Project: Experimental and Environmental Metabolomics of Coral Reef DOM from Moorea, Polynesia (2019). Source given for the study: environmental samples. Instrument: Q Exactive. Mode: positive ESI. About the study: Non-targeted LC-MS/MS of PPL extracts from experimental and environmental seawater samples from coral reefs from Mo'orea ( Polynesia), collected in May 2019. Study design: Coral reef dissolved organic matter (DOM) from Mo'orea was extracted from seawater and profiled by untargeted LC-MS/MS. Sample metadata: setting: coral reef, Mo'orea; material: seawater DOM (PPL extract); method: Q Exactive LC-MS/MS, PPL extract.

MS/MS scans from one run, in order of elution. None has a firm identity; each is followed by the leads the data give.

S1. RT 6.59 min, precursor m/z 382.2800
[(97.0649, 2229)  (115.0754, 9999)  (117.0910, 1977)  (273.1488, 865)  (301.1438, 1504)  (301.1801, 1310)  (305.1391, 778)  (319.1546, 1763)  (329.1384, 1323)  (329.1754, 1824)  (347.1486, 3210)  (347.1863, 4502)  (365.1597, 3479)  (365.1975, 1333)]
C18H40NO7+; most likely C18H36O7 as [M+NH4]+. No structure assigned. Some main peaks are unassigned, so the spectrum may be mixed.

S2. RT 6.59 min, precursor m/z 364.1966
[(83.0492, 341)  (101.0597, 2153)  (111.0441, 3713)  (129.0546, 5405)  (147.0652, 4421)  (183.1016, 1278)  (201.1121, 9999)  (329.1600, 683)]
Tentatively 6-[4-(5-carboxypentanoyloxy)butoxy]-6-oxohexanoic acid, O=C(O)CCCCC(=O)OCCCCOC(=O)CCCCC(=O)O or a related isomer (C16H26O8, [M+NH4]+). Likely class: Carboxylic acids and derivatives. (p = 0.51).
Peak assignments: 101.0597 C5H9O2+; 111.0441 C6H7O2+; 129.0546 C6H9O3+; 147.0652 C6H11O4+; 183.1016 C10H15O3+; 201.1121 C10H17O4+; 329.1600 C16H25O7+
Possible structures for C16H26O8 [M+NH4]+ (probability): 0.41 6-[4-(5-carboxypentanoyloxy)butoxy]-6-oxohexanoic acid, O=C(O)CCCCC(=O)OCCCCOC(=O)CCCCC(=O)O; 0.15 6-[3-(5-carboxypentanoyloxy)butoxy]-6-oxohexanoic acid, CC(CCOC(=O)CCCCC(=O)O)OC(=O)CCCCC(=O)O; 0.44 something else

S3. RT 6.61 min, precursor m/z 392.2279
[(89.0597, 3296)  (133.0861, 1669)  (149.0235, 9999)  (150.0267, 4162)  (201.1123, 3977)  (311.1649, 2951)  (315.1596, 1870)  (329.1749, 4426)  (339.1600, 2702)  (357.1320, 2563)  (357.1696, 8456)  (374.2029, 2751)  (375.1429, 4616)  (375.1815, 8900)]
C18H34NO8+; most likely C18H30O8 as [M+NH4]+. No structure assigned. Some main peaks are unassigned, so the spectrum may be mixed.

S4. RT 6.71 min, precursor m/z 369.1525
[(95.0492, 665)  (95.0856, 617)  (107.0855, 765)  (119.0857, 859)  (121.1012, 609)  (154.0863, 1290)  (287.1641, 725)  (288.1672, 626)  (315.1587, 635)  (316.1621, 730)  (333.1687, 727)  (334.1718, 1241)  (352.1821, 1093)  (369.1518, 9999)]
C16H26NaO8+; most likely C16H26O8 as [M+Na]+. No structure assigned. Another ion of the same compound would help confirm this. (p = 0.86).
Peak assignments: 95.0492 C6H7O+; 95.0856 C7H11+; 107.0855 C8H11+; 119.0857 C9H11+; 121.1012 C9H13+; 369.1518 precursor

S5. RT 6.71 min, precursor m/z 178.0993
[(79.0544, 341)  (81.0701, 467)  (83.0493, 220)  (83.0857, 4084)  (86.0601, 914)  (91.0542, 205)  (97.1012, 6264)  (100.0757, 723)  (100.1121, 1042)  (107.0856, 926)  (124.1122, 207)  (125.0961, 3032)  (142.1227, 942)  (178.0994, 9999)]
[M+H]+ of C8H16ClNO; best candidate, uncertain: 8-chlorooctanamide, NC(=O)CCCCCCCCl. (p = 0.64).
Peak assignments: 79.0544 C6H7+; 81.0701 C6H9+; 83.0857 C6H11+; 86.0601 C4H8NO+; 97.1012 C7H13+; 100.0757 C5H10NO+; 100.1121 C6H14N+; 142.1227 C8H16NO+; 178.0994 precursor
Possible structures for C8H16ClNO [M+H]+ (probability): 0.64 8-chlorooctanamide, NC(=O)CCCCCCCCl; 0.36 something else

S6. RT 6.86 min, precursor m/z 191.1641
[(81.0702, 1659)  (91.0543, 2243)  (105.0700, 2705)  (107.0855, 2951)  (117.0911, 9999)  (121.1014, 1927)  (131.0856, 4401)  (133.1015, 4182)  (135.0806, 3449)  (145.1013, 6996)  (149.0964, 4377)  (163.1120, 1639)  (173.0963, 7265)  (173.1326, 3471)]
C10H23O3+; most likely C10H22O3 as [M+H]+. No structure assigned.

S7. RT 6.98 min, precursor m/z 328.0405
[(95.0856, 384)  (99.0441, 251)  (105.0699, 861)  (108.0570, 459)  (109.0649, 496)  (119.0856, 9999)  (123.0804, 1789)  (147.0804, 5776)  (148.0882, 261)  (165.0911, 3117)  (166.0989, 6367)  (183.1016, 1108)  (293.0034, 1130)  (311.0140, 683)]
Neutral losses: H2O + NH3 to 293.0034. Ranked ion formulas (unconfirmed): C14H15ClNO4S+, score 0.54. The first would be C14H14ClNO4S as [M+H]+. Assuming C14H15ClNO4S+: fragments: 311.0140 C14H12ClO4S+, 293.0034 C14H10ClO3S+, 165.0911 C10H13O2+, 147.0804 C10H11O+, 123.0804 C8H11O+, 119.0856 C9H11+, 109.0649 C7H9O+, 105.0699 C8H9+.

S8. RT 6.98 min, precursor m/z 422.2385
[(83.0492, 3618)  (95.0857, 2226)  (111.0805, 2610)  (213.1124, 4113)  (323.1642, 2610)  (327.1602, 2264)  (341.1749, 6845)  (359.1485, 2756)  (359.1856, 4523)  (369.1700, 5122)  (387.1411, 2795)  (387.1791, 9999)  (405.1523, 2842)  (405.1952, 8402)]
Composition C19H36NO9+; not identified further. This scan alone may not settle the call. Some main peaks are unassigned, so the spectrum may be mixed.

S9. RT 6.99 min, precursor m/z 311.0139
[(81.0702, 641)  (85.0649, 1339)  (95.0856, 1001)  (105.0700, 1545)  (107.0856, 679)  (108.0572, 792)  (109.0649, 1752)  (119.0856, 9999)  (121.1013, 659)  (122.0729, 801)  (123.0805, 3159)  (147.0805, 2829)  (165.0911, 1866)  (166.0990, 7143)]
Fragments with one fitting formula: 109.0649 C7H9O+, 107.0856 C8H11+, 105.0700 C8H9+, 95.0856 C7H11+, 85.0649 C5H9O+, 81.0702 C6H9+.

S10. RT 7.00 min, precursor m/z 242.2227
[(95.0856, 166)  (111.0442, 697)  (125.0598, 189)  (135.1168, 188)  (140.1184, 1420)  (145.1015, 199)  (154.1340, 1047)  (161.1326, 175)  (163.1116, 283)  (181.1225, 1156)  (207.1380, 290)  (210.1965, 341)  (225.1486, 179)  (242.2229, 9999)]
C13H28N3O+; most likely C13H27N3O as [M+H]+. No structure assigned. This scan alone may not settle the call. (p = 0.79).
Peak assignments: 95.0856 C7H11+; 135.1168 C10H15+; 140.1184 C7H14N3+; 154.1340 C8H16N3+; 210.1965 C12H24N3+; 242.2229 precursor

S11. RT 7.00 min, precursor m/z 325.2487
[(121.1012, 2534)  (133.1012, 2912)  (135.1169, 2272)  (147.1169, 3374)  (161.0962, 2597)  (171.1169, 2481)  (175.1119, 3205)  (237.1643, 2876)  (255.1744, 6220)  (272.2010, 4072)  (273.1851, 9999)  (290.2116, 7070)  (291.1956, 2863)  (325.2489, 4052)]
C18H33N2O3+; most likely C18H32N2O3 as [M+H]+. No structure assigned. This scan alone may not settle the call. (p = 0.86).
Peak assignments: 121.1012 C9H13+; 133.1012 C10H13+; 135.1169 C10H15+; 147.1169 C11H15+; 161.0962 C11H13O+; 171.1169 C13H15+; 175.1119 C12H15O+; 272.2010 C18H26NO+; 290.2116 C18H28NO2+; 325.2489 precursor

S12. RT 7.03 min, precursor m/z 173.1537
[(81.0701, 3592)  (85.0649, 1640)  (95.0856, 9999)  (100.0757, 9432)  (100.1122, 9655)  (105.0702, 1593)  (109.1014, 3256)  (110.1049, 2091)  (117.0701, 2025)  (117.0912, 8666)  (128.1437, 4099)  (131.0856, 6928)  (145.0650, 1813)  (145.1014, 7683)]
Neutral losses: C4H8 to 117.0912. Fragments with one fitting formula: 128.1437 C8H18N+, 117.0912 C6H13O2+, 100.1122 C6H14N+, 100.0757 C5H10NO+, 85.0649 C5H9O+.

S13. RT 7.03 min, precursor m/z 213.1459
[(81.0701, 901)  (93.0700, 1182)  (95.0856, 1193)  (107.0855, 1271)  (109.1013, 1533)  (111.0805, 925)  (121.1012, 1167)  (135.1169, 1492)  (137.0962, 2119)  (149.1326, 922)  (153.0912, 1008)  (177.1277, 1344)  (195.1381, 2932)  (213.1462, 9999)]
Tentative composition C10H22NaO3+. Another ion of the same compound would help confirm this.

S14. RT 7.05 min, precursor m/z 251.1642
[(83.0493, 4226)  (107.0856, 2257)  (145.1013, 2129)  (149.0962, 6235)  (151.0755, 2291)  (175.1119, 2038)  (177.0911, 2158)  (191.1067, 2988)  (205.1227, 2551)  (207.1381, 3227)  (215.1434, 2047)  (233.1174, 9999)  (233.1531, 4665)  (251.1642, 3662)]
C15H23O3+; most likely C15H22O3 as [M+H]+. No structure assigned. (p = 0.83).
Peak assignments: 83.0493 C5H7O+; 107.0856 C8H11+; 145.1013 C11H13+; 149.0962 C10H13O+; 151.0755 C9H11O2+; 175.1119 C12H15O+; 177.0911 C11H13O2+; 191.1067 C12H15O2+; 205.1227 C13H17O2+; 207.1381 C13H19O2+; 215.1434 C15H19O+; 233.1531 C15H21O2+; 251.1642 precursor

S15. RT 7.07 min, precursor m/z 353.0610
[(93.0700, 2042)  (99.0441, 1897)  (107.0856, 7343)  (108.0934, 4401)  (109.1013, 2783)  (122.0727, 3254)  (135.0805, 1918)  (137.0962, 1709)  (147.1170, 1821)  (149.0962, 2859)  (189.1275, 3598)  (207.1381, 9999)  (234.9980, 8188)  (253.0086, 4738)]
Fragments with one fitting formula: 149.0962 C10H13O+, 147.1170 C11H15+, 137.0962 C9H13O+, 135.0805 C9H11O+, 109.1013 C8H13+, 107.0856 C8H11+, 99.0441 C5H7O2+, 93.0700 C7H9+.

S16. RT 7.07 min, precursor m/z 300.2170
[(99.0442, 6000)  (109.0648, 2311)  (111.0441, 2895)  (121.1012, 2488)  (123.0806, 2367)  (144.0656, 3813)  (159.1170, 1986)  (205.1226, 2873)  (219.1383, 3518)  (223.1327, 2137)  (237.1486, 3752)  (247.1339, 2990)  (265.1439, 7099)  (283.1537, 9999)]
Tentative composition C16H30NO4+. This scan alone may not settle the call. (p = 0.70).
Peak assignments: 99.0442 C5H7O2+; 109.0648 C7H9O+; 111.0441 C6H7O2+; 121.1012 C9H13+; 123.0806 C8H11O+; 159.1170 C12H15+; 205.1226 C13H17O2+; 219.1383 C14H19O2+; 223.1327 C13H19O3+; 237.1486 C14H21O3+

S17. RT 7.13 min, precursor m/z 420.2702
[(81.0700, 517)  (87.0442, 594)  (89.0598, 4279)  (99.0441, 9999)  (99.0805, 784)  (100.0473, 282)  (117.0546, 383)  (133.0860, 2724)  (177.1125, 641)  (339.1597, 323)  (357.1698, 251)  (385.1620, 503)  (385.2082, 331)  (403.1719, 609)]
Fragments with one fitting formula: 133.0860 C6H13O3+, 99.0805 C6H11O+, 99.0441 C5H7O2+, 89.0598 C4H9O2+, 87.0442 C4H7O2+, 81.0700 C6H9+. Possible markers: 133.0860 (polyethylene glycol unit), 89.0598 (polyethylene glycol unit). Ranked ion formulas (unconfirmed): C19H38N3O7+, score 0.08.

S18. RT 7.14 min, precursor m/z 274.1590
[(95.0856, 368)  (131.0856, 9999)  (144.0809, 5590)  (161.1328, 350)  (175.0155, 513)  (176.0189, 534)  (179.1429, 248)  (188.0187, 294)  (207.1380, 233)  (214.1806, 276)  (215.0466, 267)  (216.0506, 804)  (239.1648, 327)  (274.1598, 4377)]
C20H20N+; most likely C20H19N as [M+H]+. No structure assigned. (p = 0.74).
Peak assignments: 131.0856 C10H11+; 144.0809 C10H10N+; 274.1598 precursor

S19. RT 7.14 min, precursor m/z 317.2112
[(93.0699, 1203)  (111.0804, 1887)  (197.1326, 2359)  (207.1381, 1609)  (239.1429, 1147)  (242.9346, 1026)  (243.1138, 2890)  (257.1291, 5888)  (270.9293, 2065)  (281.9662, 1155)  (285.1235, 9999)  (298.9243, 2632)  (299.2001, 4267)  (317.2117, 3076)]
Composition C20H29O3+; not identified further. Some main peaks are unassigned, so the spectrum may be mixed.

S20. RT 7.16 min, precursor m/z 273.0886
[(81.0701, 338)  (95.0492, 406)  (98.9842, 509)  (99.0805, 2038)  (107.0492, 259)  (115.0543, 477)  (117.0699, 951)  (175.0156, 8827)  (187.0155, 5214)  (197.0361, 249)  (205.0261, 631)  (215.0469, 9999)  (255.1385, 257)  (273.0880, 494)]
Tentative composition C12H18O5P+. (p = 0.78).
Peak assignments: 95.0492 C6H7O+; 98.9842 H4O4P+; 99.0805 C6H11O+; 115.0543 C9H7+; 117.0699 C9H9+; 175.0156 C6H8O4P+; 187.0155 C7H8O4P+; 205.0261 C7H10O5P+; 215.0469 C9H12O4P+; 273.0880 precursor

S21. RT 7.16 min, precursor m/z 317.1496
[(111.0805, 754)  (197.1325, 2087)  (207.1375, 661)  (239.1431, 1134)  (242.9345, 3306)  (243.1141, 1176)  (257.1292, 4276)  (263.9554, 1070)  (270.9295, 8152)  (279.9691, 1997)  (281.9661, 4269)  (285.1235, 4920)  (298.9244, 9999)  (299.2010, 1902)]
Composition C17H21N2O4+; not identified further. This scan alone may not settle the call. Some main peaks are unassigned, so the spectrum may be mixed.

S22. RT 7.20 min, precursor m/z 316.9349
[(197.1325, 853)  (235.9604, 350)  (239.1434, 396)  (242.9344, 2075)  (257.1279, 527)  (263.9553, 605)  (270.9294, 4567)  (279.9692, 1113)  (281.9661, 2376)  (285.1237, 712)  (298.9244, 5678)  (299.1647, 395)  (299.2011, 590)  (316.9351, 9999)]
Tentative composition C13H6Cl3O3+. What was isolated is the M+2 isotope of that ion.

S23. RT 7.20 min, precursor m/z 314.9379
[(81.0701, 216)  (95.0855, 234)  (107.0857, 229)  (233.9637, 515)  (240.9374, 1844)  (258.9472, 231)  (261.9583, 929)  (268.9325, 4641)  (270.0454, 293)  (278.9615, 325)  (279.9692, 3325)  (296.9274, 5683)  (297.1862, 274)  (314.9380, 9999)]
C13H6Cl3O3+; most likely C13H5Cl3O3 as [M+H]+. No structure assigned. (p = 0.75).
Peak assignments: 240.9374 C11H4Cl3+; 258.9472 C11H6Cl3O+; 268.9325 C12H4Cl3O+; 278.9615 C13H5Cl2O3+; 279.9692 C13H6Cl2O3+•; 296.9274 C13H4Cl3O2+; 314.9380 precursor

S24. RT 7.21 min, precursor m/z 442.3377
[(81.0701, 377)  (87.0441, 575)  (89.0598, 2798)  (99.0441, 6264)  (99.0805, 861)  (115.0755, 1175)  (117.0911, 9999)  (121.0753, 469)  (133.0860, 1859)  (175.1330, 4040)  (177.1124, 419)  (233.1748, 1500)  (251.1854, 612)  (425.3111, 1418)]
Tentatively PPG (7), CC(O)COC(C)COC(C)COC(C)COC(C)COC(C)COC(C)CO or a related isomer (C21H44O8, [M+NH4]+). (p = 0.56).
Peak assignments: 87.0441 C4H7O2+; 89.0598 C4H9O2+; 99.0441 C5H7O2+; 99.0805 C6H11O+; 115.0755 C6H11O2+; 117.0911 C6H13O2+; 133.0860 C6H13O3+; 175.1330 C9H19O3+; 177.1124 C8H17O4+; 233.1748 C12H25O4+; 251.1854 C12H27O5+; 425.3111 C21H45O8+

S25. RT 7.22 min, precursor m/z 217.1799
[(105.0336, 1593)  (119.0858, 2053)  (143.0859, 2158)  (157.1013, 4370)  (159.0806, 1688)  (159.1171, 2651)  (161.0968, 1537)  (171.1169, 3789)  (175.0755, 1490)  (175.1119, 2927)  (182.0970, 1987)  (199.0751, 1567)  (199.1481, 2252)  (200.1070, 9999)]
C12H25O3+; most likely C12H24O3 as [M+H]+. No structure assigned. Some main peaks are unassigned, so the spectrum may be mixed.

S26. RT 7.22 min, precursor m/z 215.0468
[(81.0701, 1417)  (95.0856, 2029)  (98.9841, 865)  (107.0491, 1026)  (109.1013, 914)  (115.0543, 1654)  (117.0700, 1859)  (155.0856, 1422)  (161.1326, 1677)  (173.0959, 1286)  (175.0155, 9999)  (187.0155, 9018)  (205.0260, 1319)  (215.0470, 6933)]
C9H12O4P+; most likely C9H11O4P as [M+H]+. No structure assigned. (p = 0.88).
Peak assignments: 81.0701 C6H9+; 95.0856 C7H11+; 98.9841 H4O4P+; 107.0491 C7H7O+; 115.0543 C9H7+; 117.0700 C9H9+; 175.0155 C6H8O4P+; 187.0155 C7H8O4P+; 215.0470 precursor

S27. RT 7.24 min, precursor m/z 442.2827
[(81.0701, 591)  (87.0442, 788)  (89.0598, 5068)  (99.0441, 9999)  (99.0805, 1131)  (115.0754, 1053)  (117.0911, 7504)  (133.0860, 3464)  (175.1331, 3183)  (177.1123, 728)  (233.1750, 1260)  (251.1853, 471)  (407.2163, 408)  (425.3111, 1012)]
Fragments with one fitting formula: 133.0860 C6H13O3+, 117.0911 C6H13O2+, 115.0754 C6H11O2+, 99.0805 C6H11O+, 99.0441 C5H7O2+, 89.0598 C4H9O2+, 87.0442 C4H7O2+, 81.0701 C6H9+. Possible markers: 133.0860 (polyethylene glycol unit), 89.0598 (polyethylene glycol unit).

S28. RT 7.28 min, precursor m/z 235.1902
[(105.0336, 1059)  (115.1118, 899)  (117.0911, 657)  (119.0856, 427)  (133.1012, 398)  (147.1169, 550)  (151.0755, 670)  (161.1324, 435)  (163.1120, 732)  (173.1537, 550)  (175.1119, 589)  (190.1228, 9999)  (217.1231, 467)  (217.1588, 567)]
Composition C12H27O4+; not identified further. This scan alone may not settle the call. Some main peaks are unassigned, so the spectrum may be mixed.

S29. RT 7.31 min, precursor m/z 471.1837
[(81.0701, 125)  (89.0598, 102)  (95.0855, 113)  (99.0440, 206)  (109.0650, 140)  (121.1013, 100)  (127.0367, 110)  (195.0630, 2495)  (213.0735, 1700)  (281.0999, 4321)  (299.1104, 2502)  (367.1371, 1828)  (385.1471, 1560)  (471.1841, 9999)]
Likely CC(O)CC(=O)OC(C)CC(=O)OC(C)CC(=O)OC(C)CC(=O)OC(C)CC(=O)O (C20H32O11, [M+Na]+). (p = 0.78).
Peak assignments: 99.0440 C5H7O2+; 195.0630 C8H12NaO4+; 213.0735 C8H14NaO5+; 281.0999 C12H18NaO6+; 299.1104 C12H20NaO7+; 367.1371 C16H24NaO8+; 385.1471 C16H26NaO9+; 471.1841 precursor
Possible structures for C20H32O11 [M+Na]+ (probability): 0.78 CC(O)CC(=O)OC(C)CC(=O)OC(C)CC(=O)OC(C)CC(=O)OC(C)CC(=O)O; 0.22 something else
